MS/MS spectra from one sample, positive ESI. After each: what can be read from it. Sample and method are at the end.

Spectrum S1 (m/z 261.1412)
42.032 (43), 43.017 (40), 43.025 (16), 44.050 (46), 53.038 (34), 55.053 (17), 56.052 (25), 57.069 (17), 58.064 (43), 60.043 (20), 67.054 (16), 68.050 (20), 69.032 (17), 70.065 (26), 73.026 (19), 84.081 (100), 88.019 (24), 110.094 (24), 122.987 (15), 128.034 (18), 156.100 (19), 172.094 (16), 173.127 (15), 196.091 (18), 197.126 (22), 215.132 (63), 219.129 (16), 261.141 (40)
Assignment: Tentatively CC(=O)NC(CCCCNC(C)C(=O)O)C(=O)O or a related isomer (C11H20N2O5, [M+H]+). Likely class: Carboxylic acids and derivatives. A better scan would help confirm this. Estimated probability 0.52. Observed at 113 s. Collision energy 20.
Peaks:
  42.032 C2H4N+
  43.017 C2H3O+
  44.050 C2H6N+
  53.038 C4H5+
  55.053 C4H7+
  57.069 C4H9+
  58.064 C3H8N+
  60.043 C2H6NO+
  67.054 C5H7+
  68.050 C4H6N+
  69.032 C4H5O+
  70.065 C4H8N+
  84.081 C5H10N+
  110.094 C7H12N+
  128.034 C5H6NO3+
  156.100 C8H14NO2+
  173.127 C8H17N2O2+ loss of C3H4O3
  197.126 C10H17N2O2+ loss of CH2O2 + H2O
  261.141 C11H21N2O5+ precursor

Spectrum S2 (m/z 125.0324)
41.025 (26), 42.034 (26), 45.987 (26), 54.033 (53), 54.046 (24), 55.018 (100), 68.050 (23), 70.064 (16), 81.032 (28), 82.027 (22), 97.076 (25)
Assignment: The ion is C5H5N2O2+. A better scan would help confirm this. Estimated probability 0.97. Observed at 113 s. Collision energy 20.
Peaks:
  42.034 C2H4N+ loss of C3HNO2
  54.033 C3H4N+ loss of C2HNO2
  55.018 C3H3O+ loss of C2H2N2O
  82.027 C4H4NO+ loss of HNCO

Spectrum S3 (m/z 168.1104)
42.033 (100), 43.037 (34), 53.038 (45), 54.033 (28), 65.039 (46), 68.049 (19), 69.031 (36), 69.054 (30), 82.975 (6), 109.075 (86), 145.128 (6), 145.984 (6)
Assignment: The ion is C8H14N3O+. A better scan would help confirm this. Estimated probability 0.90. Observed at 113 s. Collision energy 20.
Peaks:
  42.033 C2H4N+
  53.038 C4H5+
  54.033 C3H4N+
  65.039 C5H5+
  68.049 C4H6N+
  109.075 C6H9N2+ loss of C2H5NO
Structure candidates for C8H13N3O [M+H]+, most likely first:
  N-[3-(1H-imidazol-5-yl)propyl]acetamide, CC(=O)NCCCc1c[nH]cn1 (in silico): 9%
  N-[2-(1-methylimidazol-4-yl)ethyl]acetamide, CC(=O)NCCc1cn(C)cn1: 4%
  other: 87%

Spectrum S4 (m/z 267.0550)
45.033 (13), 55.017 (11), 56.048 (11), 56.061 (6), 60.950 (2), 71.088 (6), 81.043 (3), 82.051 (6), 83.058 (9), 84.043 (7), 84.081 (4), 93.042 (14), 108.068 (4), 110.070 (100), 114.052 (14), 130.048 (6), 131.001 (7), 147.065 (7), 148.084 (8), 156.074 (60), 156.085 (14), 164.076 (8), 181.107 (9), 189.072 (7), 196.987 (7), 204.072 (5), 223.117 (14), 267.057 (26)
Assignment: The ion is C9H12N2NaO6+. Another ion of the same compound would help confirm this. Observed at 113 s. Collision energy 20.

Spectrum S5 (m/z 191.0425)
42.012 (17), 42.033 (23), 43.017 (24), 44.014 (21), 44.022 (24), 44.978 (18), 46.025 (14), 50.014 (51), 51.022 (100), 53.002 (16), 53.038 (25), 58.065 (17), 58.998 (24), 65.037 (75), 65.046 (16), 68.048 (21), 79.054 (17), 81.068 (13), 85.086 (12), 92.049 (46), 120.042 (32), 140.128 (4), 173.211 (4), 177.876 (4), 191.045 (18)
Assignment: Best ion formula, uncertain: C9H7N2O3+. A better scan would help confirm this. Estimated probability 0.78. Observed at 113 s. Collision energy 20.
Peaks:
  43.017 C2H3O+
  44.014 CH2NO+
  51.022 C4H3+
  53.002 C3HO+
  65.037 C5H5+
  79.054 C6H7+
  92.049 C6H6N+ loss of C3HNO3
  120.042 C7H6NO+ loss of C2HNO2
  191.045 C9H7N2O3+ precursor

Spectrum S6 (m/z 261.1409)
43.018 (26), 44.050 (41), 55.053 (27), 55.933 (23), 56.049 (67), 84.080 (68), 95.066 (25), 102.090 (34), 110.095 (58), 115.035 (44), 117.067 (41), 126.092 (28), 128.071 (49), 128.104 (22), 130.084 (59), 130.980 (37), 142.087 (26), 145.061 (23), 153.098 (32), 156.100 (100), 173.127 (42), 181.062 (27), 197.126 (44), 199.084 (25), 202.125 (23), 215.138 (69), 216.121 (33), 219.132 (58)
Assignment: Best ion formula, uncertain: C11H21N2O5+. Likely class: Carboxylic acids and derivatives. Estimated probability 0.63. Observed at 113 s. Collision energy 20.
Peaks:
  43.018 C2H3O+
  44.050 C2H6N+
  55.053 C4H7+
  56.049 C3H6N+
  84.080 C5H10N+
  102.090 C5H12NO+
  110.095 C7H12N+
  117.067 C4H9N2O2+
  126.092 C7H12NO+
  128.071 C6H10NO2+
  142.087 C7H12NO2+
  145.061 C5H9N2O3+
  156.100 C8H14NO2+
  173.127 C8H17N2O2+ loss of C3H4O3
  181.062 C8H9N2O3+ loss of C3H12O2
  197.126 C10H17N2O2+ loss of CH2O2 + H2O
  215.138 C10H19N2O3+ loss of CH2O2
  216.121 C10H18NO4+ loss of CH3NO
  219.132 C9H19N2O4+ loss of C2H2O
Structure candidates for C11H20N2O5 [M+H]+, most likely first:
  CC(=O)NC(CCCCNC(C)C(=O)O)C(=O)O: 13%
  other: 87%

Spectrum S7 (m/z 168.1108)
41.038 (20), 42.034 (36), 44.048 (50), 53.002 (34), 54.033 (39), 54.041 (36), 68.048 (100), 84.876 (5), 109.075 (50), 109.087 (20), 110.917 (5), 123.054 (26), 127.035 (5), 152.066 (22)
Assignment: The ion is C8H14N3O+. A better scan would help confirm this. Estimated probability 0.91. Observed at 114 s. Collision energy 20.
Peaks:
  41.038 C3H5+
  42.034 C2H4N+
  44.048 C2H6N+
  53.002 C3HO+
  54.033 C3H4N+
  68.048 C4H6N+
  109.075 C6H9N2+ loss of C2H5NO
  123.054 C6H7N2O+ loss of C2H7N
Structure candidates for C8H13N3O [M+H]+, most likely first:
  N-[3-(1H-imidazol-5-yl)propyl]acetamide, CC(=O)NCCCc1c[nH]cn1 (in silico): 9%
  N-[2-(1-methylimidazol-4-yl)ethyl]acetamide, CC(=O)NCCc1cn(C)cn1: 4%
  other: 87%

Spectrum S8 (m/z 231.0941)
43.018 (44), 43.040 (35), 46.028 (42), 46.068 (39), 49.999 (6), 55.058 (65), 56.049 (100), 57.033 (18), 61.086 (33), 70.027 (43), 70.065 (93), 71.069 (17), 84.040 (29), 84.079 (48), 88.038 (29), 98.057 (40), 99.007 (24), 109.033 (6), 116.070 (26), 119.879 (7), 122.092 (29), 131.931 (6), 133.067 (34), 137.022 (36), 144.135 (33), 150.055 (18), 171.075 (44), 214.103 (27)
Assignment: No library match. No formula scored well. Neutral losses: C2H4O2 to 171.075. By mass alone: 116.070 C5H10NO2+, 88.038 C3H6NO2+, 84.079 C5H10N+, 70.065 C4H8N+, 70.027 C3H4NO+, 57.033 C3H5O+, 56.049 C3H6N+, 43.018 C2H3O+. Commonly read as 84.079 (lysine or pipecolate immonium), 70.065 (proline immonium), though other structures fit. Observed at 114 s. Collision energy 20.

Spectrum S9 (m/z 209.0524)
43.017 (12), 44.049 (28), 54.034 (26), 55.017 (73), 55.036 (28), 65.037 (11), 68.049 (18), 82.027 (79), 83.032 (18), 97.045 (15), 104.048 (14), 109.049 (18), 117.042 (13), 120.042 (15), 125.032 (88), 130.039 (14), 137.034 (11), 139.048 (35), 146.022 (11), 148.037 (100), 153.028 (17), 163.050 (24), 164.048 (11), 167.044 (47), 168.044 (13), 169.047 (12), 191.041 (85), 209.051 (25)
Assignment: The ion is C9H9N2O4+. A better scan would help confirm this. Estimated probability 0.95. Observed at 114 s. Collision energy 20.
Peaks:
  43.017 C2H3O+
  54.034 C3H4N+
  55.017 C3H3O+
  65.037 C5H5+
  68.049 C4H6N+
  82.027 C4H4NO+
  104.048 C7H6N+
  117.042 C7H5N2+ loss of C2H4O4
  120.042 C7H6NO+ loss of C2H3NO3
  125.032 C5H5N2O2+ loss of C4H4O2
  137.034 C6H5N2O2+ loss of C3H4O2
  139.048 C6H7N2O2+ loss of C3H2O2
  148.037 C8H6NO2+ loss of CH3NO2
  153.028 C6H5N2O3+ loss of C3H4O
  163.050 C8H7N2O2+ loss of CH2O2
  167.044 C7H7N2O3+ loss of C2H2O

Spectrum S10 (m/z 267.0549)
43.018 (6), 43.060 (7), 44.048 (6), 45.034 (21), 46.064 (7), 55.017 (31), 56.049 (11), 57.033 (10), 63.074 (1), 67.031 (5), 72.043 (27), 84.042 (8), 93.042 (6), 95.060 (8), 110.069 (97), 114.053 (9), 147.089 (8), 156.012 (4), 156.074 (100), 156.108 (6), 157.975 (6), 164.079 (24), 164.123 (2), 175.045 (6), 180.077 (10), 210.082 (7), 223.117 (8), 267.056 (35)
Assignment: The ion is C9H12N2NaO6+. Another ion of the same compound would help confirm this. Observed at 114 s. Collision energy 20.

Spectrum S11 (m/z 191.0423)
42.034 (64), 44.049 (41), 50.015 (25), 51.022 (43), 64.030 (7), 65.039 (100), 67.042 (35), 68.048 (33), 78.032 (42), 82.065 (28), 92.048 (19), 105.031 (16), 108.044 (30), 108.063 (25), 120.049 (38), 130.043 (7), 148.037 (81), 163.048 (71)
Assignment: Best ion formula, uncertain: C9H7N2O3+. Another ion of the same compound would help confirm this. Estimated probability 0.81. Observed at 114 s. Collision energy 20.
Peaks:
  51.022 C4H3+
  65.039 C5H5+
  78.032 C5H4N+
  92.048 C6H6N+ loss of C3HNO3
  105.031 C7H5O+ loss of C2H2N2O2
  108.044 C6H6NO+ loss of C3HNO2
  148.037 C8H6NO2+ loss of HNCO
  163.048 C8H7N2O2+ loss of CO

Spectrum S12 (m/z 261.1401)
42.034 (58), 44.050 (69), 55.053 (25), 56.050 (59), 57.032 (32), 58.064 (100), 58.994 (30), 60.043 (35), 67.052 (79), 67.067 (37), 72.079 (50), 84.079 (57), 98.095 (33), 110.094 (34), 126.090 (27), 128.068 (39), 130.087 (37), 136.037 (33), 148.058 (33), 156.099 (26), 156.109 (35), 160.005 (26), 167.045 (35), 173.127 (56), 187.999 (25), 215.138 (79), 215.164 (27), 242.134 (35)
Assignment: Tentatively CC(=O)NC(CCCCNC(C)C(=O)O)C(=O)O or a related isomer (C11H20N2O5, [M+H]+). Likely class: Carboxylic acids and derivatives. A better scan would help confirm this. Estimated probability 0.54. Observed at 114 s. Collision energy 20.
Peaks:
  42.034 C2H4N+
  44.050 C2H6N+
  55.053 C4H7+
  56.050 C3H6N+
  57.032 C3H5O+
  58.064 C3H8N+
  60.043 C2H6NO+
  67.052 C5H7+
  72.079 C4H10N+
  84.079 C5H10N+
  98.095 C6H12N+
  110.094 C7H12N+
  126.090 C7H12NO+
  130.087 C6H12NO2+
  136.037 C7H6NO2+
  173.127 C8H17N2O2+ loss of C3H4O3
  215.138 C10H19N2O3+ loss of CH2O2

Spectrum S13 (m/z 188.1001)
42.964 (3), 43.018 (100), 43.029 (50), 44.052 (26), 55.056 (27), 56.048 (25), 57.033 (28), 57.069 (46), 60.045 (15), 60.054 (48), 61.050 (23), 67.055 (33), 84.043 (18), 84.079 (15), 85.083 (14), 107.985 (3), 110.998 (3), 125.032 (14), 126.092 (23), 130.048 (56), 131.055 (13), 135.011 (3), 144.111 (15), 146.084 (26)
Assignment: C7H14N3O3+; most likely C7H13N3O3 as [M+H]+. No structure assigned. Estimated probability 0.90. Observed at 114 s. Collision energy 20.
Peaks:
  43.018 C2H3O+
  55.056 C4H7+
  56.048 C3H6N+
  57.033 C3H5O+
  57.069 C4H9+
  60.045 C2H6NO+
  67.055 C5H7+
  84.043 C4H6NO+
  84.079 C5H10N+
  125.032 C5H5N2O2+ loss of C2H9NO
  130.048 C5H8NO3+ loss of C2H6N2
  144.111 C6H14N3O+ loss of CO2
Structure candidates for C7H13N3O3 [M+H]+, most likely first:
  6-(diaminomethylideneamino)-2-oxohexanoic acid, NC(N)=NCCCCC(=O)C(=O)O: 21%
  5-guanidino-3-methyl-2-oxopentanoic acid, CC(CCNC(=N)N)C(=O)C(=O)O: 14%
  other: 65%

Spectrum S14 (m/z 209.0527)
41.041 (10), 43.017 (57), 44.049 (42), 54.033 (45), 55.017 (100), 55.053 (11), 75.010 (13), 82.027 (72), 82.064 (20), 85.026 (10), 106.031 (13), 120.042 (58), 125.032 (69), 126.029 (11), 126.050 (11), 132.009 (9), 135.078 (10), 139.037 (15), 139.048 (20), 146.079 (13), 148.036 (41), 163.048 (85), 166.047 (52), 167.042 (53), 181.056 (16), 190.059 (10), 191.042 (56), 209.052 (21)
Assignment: Best ion formula, uncertain: C9H9N2O4+. Estimated probability 0.52. Observed at 114 s. Collision energy 20.
Peaks:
  43.017 C2H3O+
  54.033 C3H4N+
  55.017 C3H3O+
  82.027 C4H4NO+
  120.042 C7H6NO+ loss of C2H3NO3
  125.032 C5H5N2O2+ loss of C4H4O2
  139.037 C7H7O3+ loss of C2H2N2O
  139.048 C6H7N2O2+ loss of C3H2O2
  163.048 C8H7N2O2+ loss of CH2O2
  166.047 C8H8NO3+ loss of HNCO
  209.052 C9H9N2O4+ precursor

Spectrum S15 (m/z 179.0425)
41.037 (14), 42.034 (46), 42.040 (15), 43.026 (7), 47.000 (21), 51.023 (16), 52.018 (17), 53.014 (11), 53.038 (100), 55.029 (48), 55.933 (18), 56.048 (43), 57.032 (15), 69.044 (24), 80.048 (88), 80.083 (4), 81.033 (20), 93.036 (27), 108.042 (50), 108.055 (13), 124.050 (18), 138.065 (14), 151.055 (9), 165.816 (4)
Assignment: Best ion formula, uncertain: C8H7N2O3+. A better scan would help confirm this. Estimated probability 0.75. Observed at 115 s. Collision energy 20.
Peaks:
  42.034 C2H4N+
  51.023 C4H3+
  52.018 C3H2N+
  53.014 C2HN2+
  53.038 C4H5+
  55.029 C2H3N2+
  80.048 C5H6N+ loss of C3HNO3
  81.033 C5H5O+ loss of C3H2N2O2
  108.042 C6H6NO+ loss of C2HNO2

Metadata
Source: Homo sapiens
Mass spectrometer: Bruker TIMS tof MS
Material: urine
Extract: FASP filtrate
Sample metadata: sample source: Urine; chromatography: Reversed phase; Bruker Intensity Solo 1.8 C18-2 (2.1 × 100 mm 1.8 μm 90 Å); factor: Metabolite peak Area
Title: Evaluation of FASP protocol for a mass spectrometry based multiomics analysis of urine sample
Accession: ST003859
